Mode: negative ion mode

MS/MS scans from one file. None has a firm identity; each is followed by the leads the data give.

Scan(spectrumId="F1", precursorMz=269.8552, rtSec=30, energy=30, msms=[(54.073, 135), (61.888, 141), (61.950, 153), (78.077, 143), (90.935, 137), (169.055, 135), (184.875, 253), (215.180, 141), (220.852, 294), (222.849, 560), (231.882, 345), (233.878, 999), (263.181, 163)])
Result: Likely inorganic or metal-containing ion. (p = 0.65)

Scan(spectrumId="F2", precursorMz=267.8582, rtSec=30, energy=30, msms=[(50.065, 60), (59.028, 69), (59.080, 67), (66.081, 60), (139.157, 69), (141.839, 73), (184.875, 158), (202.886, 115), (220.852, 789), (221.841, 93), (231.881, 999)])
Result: Likely inorganic or metal-containing ion. (p = 0.65)

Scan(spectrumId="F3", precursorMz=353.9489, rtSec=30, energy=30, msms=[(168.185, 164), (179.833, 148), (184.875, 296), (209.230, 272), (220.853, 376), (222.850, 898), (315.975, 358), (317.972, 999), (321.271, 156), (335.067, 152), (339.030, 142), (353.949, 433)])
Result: Likely inorganic or metal-containing ion. (p = 0.65)
